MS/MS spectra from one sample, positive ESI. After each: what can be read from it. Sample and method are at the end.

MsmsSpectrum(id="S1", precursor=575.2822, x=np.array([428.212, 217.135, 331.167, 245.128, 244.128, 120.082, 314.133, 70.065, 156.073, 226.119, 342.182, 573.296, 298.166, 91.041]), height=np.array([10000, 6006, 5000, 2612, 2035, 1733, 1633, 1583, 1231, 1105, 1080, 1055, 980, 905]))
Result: [M+H]+ of C27H38N6O8; a weak lead is NC(=O)CCC(NC(=O)C1CCCN1C(=O)C1CCCN1C(=O)C(N)Cc1ccccc1)C(=O)NC(CO)C(=O)O or something close to it. A better scan would help confirm this. Estimated probability 0.70. Elutes at 1.8 min.
Ranked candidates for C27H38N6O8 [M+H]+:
  0.70 NC(=O)CCC(NC(=O)C1CCCN1C(=O)C1CCCN1C(=O)C(N)Cc1ccccc1)C(=O)NC(CO)C(=O)O
  0.30 not listed
Peak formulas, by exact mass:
  70.065: C4H8N+
  120.082: C8H10N+
  217.135: C13H17N2O+
  226.119: C10H16N3O3+
  244.128: C10H18N3O4+
  245.128: C14H17N2O2+

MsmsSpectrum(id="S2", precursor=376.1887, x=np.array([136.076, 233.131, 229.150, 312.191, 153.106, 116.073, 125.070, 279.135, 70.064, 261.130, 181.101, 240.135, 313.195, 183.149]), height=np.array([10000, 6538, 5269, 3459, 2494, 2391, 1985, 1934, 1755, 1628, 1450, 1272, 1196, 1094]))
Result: Ion formula probably C19H26N3O5+. Estimated probability 0.58. Elutes at 1.8 min.
Ranked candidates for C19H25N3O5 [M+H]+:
  0.21 Pro-Tyr-Pro, O=C(NC(Cc1ccc(O)cc1)C(=O)N1CCCC1C(=O)O)C1CCCN1
  0.06 Tyr-Pro-Pro, NC(Cc1ccc(O)cc1)C(=O)N1CCCC1C(=O)N1CCCC1C(=O)O
  0.03 O=C(NC(Cc1cccc(O)c1)C(=O)N1CCCC1C(=O)O)C1CCCN1 (in silico)
  0.70 not listed
Peak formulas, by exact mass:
  70.064: C4H8N+
  125.070: C6H9N2O+
  136.076: C8H10NO+
  181.101: C14H13+
  183.149: C10H19N2O+
  233.131: C18H17+
  240.135: C11H18N3O3+
  279.135: C14H19N2O4+ loss of C5H7NO

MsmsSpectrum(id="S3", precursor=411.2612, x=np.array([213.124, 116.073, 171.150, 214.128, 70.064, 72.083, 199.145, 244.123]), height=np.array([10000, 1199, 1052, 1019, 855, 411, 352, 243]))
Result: Likely CC(C)C(N)C(=O)NC(C(=O)N1CCCC1C(=O)N1CCCC1C(=O)O)C(C)C or a close isomer (C20H34N4O5, [M+H]+). Estimated probability 0.76. Elutes at 1.9 min.
Ranked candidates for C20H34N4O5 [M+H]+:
  0.76 CC(C)C(N)C(=O)NC(C(=O)N1CCCC1C(=O)N1CCCC1C(=O)O)C(C)C
  0.24 not listed
Peak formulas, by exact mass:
  70.064: C4H8N+
  171.150: C9H19N2O+
  213.124: C10H17N2O3+

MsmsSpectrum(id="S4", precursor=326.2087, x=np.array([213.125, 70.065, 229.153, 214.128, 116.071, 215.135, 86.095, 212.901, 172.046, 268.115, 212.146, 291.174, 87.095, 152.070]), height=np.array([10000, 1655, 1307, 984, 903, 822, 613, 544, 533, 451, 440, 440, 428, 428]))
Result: Ion formula probably C16H28N3O4+. Estimated probability 0.59. Elutes at 1.9 min.
Ranked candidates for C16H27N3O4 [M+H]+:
  0.33 Ile-Pro-Pro, CCC(C)C(N)C(=O)N1CCCC1C(=O)N1CCCC1C(=O)O
  0.19 Leu-Pro-Pro, CC(C)CC(N)C(=O)N1CCCC1C(=O)N1CCCC1C(=O)O
  0.48 not listed
Peak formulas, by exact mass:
  70.065: C4H8N+
  86.095: C5H12N+
  116.071: C5H10NO2+
  152.070: C8H10NO2+
  212.146: C15H18N+
  229.153: C11H21N2O3+ loss of C5H7NO

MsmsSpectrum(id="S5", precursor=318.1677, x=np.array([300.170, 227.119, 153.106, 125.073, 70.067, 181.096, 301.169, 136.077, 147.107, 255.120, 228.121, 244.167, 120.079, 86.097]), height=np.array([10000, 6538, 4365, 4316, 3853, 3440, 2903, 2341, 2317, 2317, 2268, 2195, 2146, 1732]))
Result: Ion formula probably C18H24NO4+. A better scan would help confirm this. Much of the strong signal is not assigned to this ion. Elutes at 2.0 min.

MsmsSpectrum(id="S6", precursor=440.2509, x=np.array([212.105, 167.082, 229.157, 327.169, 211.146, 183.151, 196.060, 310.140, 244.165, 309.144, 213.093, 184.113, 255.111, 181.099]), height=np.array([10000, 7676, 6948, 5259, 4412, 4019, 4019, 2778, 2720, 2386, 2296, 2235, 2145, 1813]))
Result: Likely formula C20H33N5O6 ([M+H]+, ion C20H34N5O6+). A better scan would help confirm this. Estimated probability 0.88. Elutes at 2.0 min.
Ranked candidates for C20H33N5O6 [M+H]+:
  0.05 CCC(C)C(N)C(=O)N1CCCC1C(=O)NC(CC(N)=O)C(=O)N1CCCC1C(=O)O (in silico)
  0.05 CC(C)CC(N)C(=O)N1CCCC1C(=O)NC(CC(N)=O)C(=O)N1CCCC1C(=O)O (in silico)
  0.90 not listed
Peak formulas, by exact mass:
  167.082: C8H11N2O2+
  183.151: C10H19N2O+
  184.113: C13H14N+
  213.093: C14H13O2+
  244.165: C11H22N3O3+
  255.111: C10H15N4O4+
  309.144: C15H21N2O5+

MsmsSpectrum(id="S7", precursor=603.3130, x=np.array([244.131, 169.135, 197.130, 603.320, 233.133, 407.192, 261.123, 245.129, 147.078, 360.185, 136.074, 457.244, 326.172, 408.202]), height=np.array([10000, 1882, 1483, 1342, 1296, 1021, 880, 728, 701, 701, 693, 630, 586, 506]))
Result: Likely CC(C)C(N)C(=O)N1CCCC1C(=O)NC(Cc1ccc(O)cc1)C(=O)N1CCCC1C(=O)NC(CCC(N)=O)C(=O)O or a close isomer (C29H42N6O8, [M+H]+). A better scan would help confirm this. Estimated probability 0.73. Elutes at 2.0 min.
Ranked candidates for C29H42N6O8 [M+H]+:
  0.73 CC(C)C(N)C(=O)N1CCCC1C(=O)NC(Cc1ccc(O)cc1)C(=O)N1CCCC1C(=O)NC(CCC(N)=O)C(=O)O
  0.27 not listed
Peak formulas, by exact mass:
  147.078: C5H11N2O3+
  169.135: C9H17N2O+
  197.130: C10H17N2O2+
  233.133: C18H17+
  245.129: C14H17N2O2+
  261.123: C14H17N2O3+
  360.185: C14H26N5O6+
  603.320: precursor

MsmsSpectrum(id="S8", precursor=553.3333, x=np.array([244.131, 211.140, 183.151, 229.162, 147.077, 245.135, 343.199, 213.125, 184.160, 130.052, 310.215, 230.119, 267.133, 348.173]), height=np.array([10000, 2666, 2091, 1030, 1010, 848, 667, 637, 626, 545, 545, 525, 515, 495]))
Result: Likely formula C26H44N6O7 ([M+H]+, ion C26H45N6O7+). A better scan would help confirm this. Estimated probability 0.93. Elutes at 2.0 min.
Ranked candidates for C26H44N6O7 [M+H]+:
  0.30 CC(C)CC(N)C(=O)N1CCCC1C(=O)NC(C(=O)N1CCCC1C(=O)NC(CCC(N)=O)C(=O)O)C(C)C
  0.07 CCC(C)C(N)C(=O)N1CCCC1C(=O)NC(C(=O)N1CCCC1C(=O)NC(CCC(N)=O)C(=O)O)C(C)C (in silico)
  0.63 not listed
Peak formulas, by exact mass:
  147.077: C5H11N2O3+
  183.151: C10H19N2O+
  211.140: C6H19N4O4+
  230.119: C14H16NO2+

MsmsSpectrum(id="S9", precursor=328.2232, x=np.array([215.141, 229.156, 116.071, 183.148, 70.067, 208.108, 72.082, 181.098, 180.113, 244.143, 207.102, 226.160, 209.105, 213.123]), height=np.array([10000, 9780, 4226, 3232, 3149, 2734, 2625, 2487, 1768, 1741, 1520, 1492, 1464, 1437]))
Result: Ion formula probably C16H30N3O4+. Estimated probability 0.80. Elutes at 2.1 min.
Ranked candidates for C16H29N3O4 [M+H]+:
  0.19 Ile-Pro-Val, CCC(C)C(N)C(=O)N1CCCC1C(=O)NC(C(=O)O)C(C)C
  0.19 CCC(C)C(NC(=O)C1CCCN1C(=O)C(N)C(C)C)C(=O)O
  0.14 Diprotin B, CC(C)CC(NC(=O)C1CCCN1C(=O)C(N)C(C)C)C(=O)O
  0.48 not listed
Peak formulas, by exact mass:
  70.067: C4H8N+
  72.082: C4H10N+
  116.071: C5H10NO2+
  180.113: C9H14N3O+
  181.098: C9H13N2O2+
  183.148: C10H19N2O+
  213.123: C10H17N2O3+
  229.156: C11H21N2O3+ loss of C5H9NO
  244.143: C14H18N3O+ loss of C2H12O3

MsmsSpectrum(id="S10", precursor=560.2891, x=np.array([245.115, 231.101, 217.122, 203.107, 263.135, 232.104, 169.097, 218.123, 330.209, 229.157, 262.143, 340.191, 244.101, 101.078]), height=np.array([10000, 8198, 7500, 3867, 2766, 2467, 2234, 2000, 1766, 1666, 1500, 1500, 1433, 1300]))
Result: Likely formula C24H41N5O10 ([M+H]+, ion C24H42N5O10+). A better scan would help confirm this. Estimated probability 0.92. Elutes at 2.1 min.
Ranked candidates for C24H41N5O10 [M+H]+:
  0.11 CCC(C)C(NC(=O)C(CCC(=O)O)NC(=O)C(N)C(C)O)C(=O)N1CCCC1C(=O)NC(C(=O)O)C(C)O (in silico)
  0.07 CC(C)CC(NC(=O)C(CCC(=O)O)NC(=O)C(N)C(C)O)C(=O)N1CCCC1C(=O)NC(C(=O)O)C(C)O (in silico)
  0.82 not listed
Peak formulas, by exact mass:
  169.097: C8H13N2O2+
  203.107: C13H15O2+
  217.122: C14H17O2+
  231.101: C14H15O3+
  262.143: C15H20NO3+
  263.135: C9H19N4O5+
  330.209: C20H28NO3+
  340.191: C21H26NO3+

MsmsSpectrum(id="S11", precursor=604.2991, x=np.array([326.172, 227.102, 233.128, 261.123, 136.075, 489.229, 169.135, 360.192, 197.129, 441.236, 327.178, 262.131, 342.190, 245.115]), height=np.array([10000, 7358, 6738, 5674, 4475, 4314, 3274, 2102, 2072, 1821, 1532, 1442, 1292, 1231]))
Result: Likely beta-casochemotide-1, CC(C)C(NC(=O)C1CCCN1C(=O)C(N)Cc1ccc(O)cc1)C(=O)NC(CCC(=O)O)C(=O)N1CCCC1C(=O)O or a close isomer (C29H41N5O9, [M+H]+). Likely class: Polypeptides. Estimated probability 0.72. Elutes at 2.2 min.
Ranked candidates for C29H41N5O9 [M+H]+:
  0.72 beta-casochemotide-1, CC(C)C(NC(=O)C1CCCN1C(=O)C(N)Cc1ccc(O)cc1)C(=O)NC(CCC(=O)O)C(=O)N1CCCC1C(=O)O
  0.28 not listed
Peak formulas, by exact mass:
  136.075: C8H10NO+
  169.135: C9H17N2O+
  197.129: C10H17N2O2+
  227.102: C10H15N2O4+
  233.128: C13H17N2O2+
  261.123: C14H17N2O3+

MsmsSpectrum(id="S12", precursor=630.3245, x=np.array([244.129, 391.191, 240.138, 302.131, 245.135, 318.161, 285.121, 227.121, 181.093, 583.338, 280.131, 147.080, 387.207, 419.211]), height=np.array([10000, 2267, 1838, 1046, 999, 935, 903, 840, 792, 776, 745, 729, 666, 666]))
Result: Ion formula probably C30H44N7O8+. A better scan would help confirm this. Estimated probability 0.63. Elutes at 2.2 min.
Ranked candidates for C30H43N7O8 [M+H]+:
  0.10 NCCCCC(NC(=O)C1CCC(=O)N1)C(=O)NC(Cc1ccccc1)C(=O)N1CCCC1C(=O)NC(CCC(N)=O)C(=O)O (in silico)
  0.90 not listed
Peak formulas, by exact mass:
  147.080: C10H11O+
  181.093: C4H13N4O4+
  240.138: C16H18NO+
  387.207: C25H27N2O2+

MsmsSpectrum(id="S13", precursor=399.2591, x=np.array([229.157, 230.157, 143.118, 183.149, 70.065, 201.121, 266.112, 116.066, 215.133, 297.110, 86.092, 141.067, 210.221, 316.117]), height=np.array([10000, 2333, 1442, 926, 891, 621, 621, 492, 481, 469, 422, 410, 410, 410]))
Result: Likely formula C19H34N4O5 ([M+H]+, ion C19H35N4O5+). Estimated probability 0.78. Elutes at 2.2 min.
Ranked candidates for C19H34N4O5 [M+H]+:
  0.19 CCC(C)C(NC(=O)C1CCCN1C(=O)C(NC(=O)C(C)N)C(C)C)C(=O)O
  0.81 not listed
Peak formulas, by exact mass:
  70.065: C4H8N+
  141.067: C6H9N2O2+
  143.118: C7H15N2O+
  183.149: C10H19N2O+
  201.121: C9H17N2O3+
  210.221: C14H28N+

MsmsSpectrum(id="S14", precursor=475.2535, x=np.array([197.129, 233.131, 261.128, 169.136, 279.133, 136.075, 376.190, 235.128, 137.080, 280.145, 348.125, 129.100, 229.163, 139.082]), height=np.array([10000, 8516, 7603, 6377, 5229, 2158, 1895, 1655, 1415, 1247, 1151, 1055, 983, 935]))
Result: Likely formula C24H34N4O6 ([M+H]+, ion C24H35N4O6+). A better scan would help confirm this. Estimated probability 0.79. Elutes at 2.2 min.
Ranked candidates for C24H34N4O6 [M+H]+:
  0.14 CC(C)C(N)C(=O)N1CCCC1C(=O)NC(Cc1ccc(O)cc1)C(=O)N1CCCC1C(=O)O (in silico)
  0.86 not listed
Peak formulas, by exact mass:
  136.075: C8H10NO+
  197.129: C10H17N2O2+
  229.163: C10H21N4O2+
  235.128: C9H19N2O5+
  261.128: C19H17O+
  280.145: C17H18N3O+

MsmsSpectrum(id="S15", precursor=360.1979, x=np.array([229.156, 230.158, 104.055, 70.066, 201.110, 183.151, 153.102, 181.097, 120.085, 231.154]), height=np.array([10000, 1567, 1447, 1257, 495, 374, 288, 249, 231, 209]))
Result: Ion formula probably C16H30N3O4S+. A better scan would help confirm this. Estimated probability 0.55. Elutes at 2.2 min.
Ranked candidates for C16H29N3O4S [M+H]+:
  0.18 Met-Pro-Ile, CCC(C)C(NC(=O)C1CCCN1C(=O)C(N)CCSC)C(=O)O
  0.07 Met-Pro-Leu, CSCCC(N)C(=O)N1CCCC1C(=O)NC(CC(C)C)C(=O)O
  0.75 not listed
Peak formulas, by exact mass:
  70.066: C4H8N+
  229.156: C11H21N2O3+

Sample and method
Organism or sample type: Pseudomonas aeruginosa
MS platform: microTOF LC
Study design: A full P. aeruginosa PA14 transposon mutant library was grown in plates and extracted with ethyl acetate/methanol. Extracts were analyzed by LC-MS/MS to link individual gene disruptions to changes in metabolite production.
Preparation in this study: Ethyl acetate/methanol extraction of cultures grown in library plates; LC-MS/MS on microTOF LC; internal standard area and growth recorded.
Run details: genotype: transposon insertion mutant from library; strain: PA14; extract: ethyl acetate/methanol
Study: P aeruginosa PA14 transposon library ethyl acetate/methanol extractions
Keywords: proteomics
Accession: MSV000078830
